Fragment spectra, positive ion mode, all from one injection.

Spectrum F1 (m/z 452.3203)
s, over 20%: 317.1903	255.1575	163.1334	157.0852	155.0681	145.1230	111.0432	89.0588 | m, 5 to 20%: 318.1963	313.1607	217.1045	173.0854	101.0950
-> Ion formula probably C22H46NO8+. The call may need more than this one scan. Some main peaks are unassigned, so the spectrum may be mixed. Retention 381 s.

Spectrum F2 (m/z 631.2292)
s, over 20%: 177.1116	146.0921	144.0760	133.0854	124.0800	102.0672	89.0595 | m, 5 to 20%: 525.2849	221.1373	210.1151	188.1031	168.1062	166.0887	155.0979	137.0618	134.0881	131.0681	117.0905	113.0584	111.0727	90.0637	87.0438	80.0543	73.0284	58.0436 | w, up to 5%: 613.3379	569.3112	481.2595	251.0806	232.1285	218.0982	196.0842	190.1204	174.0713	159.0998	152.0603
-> Small ions: 133.0854 C6H13O3+, 117.0905 C6H13O2+, 89.0595 C4H9O2+, 87.0438 C4H7O2+, 73.0284 C3H5O2+. Commonly read as 133.0854 (polyethylene glycol unit), 89.0595 (polyethylene glycol unit), though other structures fit. No confident formula. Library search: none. Retention 297 s.

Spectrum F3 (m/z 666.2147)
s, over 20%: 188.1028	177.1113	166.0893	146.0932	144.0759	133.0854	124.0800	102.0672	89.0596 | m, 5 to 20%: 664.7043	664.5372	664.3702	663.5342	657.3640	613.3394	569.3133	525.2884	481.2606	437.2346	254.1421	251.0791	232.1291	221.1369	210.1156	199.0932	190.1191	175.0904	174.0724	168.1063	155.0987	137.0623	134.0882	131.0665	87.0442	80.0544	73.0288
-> Small ions: 133.0854 C6H13O3+, 89.0596 C4H9O2+, 87.0442 C4H7O2+, 73.0288 C3H5O2+. Commonly read as 133.0854 (polyethylene glycol unit), 89.0596 (polyethylene glycol unit), though other structures fit. No confident formula. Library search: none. Retention 292 s.

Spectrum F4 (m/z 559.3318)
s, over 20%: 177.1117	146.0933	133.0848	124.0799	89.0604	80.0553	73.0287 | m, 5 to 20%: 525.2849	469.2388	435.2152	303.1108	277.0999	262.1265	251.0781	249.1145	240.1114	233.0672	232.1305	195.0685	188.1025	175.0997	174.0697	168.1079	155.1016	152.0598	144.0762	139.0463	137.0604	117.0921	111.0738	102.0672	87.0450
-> Small ions: 73.0287 C3H5O2+. No confident formula. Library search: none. Retention 298 s.

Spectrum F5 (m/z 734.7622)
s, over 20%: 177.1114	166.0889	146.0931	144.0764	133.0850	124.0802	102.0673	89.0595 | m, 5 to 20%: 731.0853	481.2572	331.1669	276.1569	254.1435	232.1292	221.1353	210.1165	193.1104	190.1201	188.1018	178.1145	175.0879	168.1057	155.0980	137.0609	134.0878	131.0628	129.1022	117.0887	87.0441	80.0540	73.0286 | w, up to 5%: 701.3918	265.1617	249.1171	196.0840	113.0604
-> Small ions: 129.1022 C6H13N2O+, 89.0595 C4H9O2+, 87.0441 C4H7O2+, 73.0286 C3H5O2+. Commonly read as 89.0595 (polyethylene glycol unit), though other structures fit. No confident formula. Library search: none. Retention 297 s.

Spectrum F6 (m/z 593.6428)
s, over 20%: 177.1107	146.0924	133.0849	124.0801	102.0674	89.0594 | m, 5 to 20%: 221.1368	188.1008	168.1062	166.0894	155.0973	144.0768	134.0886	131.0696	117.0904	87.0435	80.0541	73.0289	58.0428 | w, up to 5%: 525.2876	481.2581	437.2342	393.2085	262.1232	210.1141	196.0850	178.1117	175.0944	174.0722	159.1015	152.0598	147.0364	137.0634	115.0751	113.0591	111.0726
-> Small ions: 117.0904 C6H13O2+, 89.0594 C4H9O2+, 87.0435 C4H7O2+. Commonly read as 89.0594 (polyethylene glycol unit), though other structures fit. No confident formula. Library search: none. Retention 296 s.

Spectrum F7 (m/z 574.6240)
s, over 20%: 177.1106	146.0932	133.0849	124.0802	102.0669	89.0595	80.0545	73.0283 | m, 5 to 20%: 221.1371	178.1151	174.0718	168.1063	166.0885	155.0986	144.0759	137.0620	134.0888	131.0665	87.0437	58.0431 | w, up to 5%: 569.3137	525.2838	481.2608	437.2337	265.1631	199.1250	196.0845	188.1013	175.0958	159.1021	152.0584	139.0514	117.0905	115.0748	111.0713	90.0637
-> Small ions: 89.0595 C4H9O2+, 87.0437 C4H7O2+, 73.0283 C3H5O2+. Commonly read as 89.0595 (polyethylene glycol unit), though other structures fit. No confident formula. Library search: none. Retention 295 s.

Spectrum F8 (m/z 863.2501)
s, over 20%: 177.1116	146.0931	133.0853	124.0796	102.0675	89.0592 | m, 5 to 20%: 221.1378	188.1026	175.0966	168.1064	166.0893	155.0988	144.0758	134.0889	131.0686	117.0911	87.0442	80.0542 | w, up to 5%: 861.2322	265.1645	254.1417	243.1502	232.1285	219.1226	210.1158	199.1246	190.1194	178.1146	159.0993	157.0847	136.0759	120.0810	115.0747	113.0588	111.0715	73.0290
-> Small ions: 133.0853 C6H13O3+, 117.0911 C6H13O2+, 89.0592 C4H9O2+, 87.0442 C4H7O2+. Commonly read as 133.0853 (polyethylene glycol unit), 89.0592 (polyethylene glycol unit), though other structures fit. No confident formula. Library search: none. Retention 289 s.

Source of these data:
Species: Homo sapiens
Acquired on: impact
Study design: Metabolomics of intestinal biopsies from people with inflammatory bowel disease (IBD), sampled at several time points. Runs include blanks, solvent tests, standard mixes and a pooled QC alongside the biopsy samples.
Sample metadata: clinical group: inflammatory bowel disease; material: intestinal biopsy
